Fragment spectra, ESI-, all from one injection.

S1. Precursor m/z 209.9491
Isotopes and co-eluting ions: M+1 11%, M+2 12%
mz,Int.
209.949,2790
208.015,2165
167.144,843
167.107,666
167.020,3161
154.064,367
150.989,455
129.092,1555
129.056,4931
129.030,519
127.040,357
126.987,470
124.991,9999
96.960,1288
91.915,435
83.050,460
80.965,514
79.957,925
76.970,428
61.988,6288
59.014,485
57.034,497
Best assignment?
Not annotated. RT = 12.6 min Collision energy 30.

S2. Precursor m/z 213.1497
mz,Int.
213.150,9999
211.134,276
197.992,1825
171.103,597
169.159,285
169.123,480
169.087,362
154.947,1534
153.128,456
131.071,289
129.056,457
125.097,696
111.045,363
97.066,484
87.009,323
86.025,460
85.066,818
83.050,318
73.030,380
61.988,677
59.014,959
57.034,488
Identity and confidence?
Ion formula probably C12H21O3-. The spectrum may be mixed. RT = 12.6 min Collision energy 30.
Fragment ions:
57.034 C3H5O-
59.014 C2H3O2-
73.030 C3H5O2-
83.050 C5H7O-
85.066 C5H9O-
87.009 C3H3O3-
97.066 C6H9O-
111.045 C6H7O2-
125.097 C8H13O- (loss of C4H8O2)
129.056 C6H9O3- (loss of C6H12)
131.071 C6H11O3- (loss of C6H10)
153.128 C10H17O- (loss of C2H4O2)
169.087 C9H13O3- (loss of C3H8)
169.123 C10H17O2- (loss of C2H4O)
169.159 C11H21O- (loss of CO2)
171.103 C9H15O3- (loss of C3H6)
213.150 precursor

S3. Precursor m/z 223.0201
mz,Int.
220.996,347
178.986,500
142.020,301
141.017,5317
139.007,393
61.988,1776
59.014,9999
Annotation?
Probably not a sample metabolite as such: salt cluster ion, C6H9O6Na2-. RT = 12.6 min Collision energy 30.

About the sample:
Source: Homo sapiens
MS platform: Thermo Q Exactive Orbitrap
Material: blood serum
Treatment: placebo
Clinical group: healthy control
Sample metadata: chromatography: Reversed phase; ACQUITY UPLC BEH C18 (50 x 2.1 mm, 1.7 µm)
Study: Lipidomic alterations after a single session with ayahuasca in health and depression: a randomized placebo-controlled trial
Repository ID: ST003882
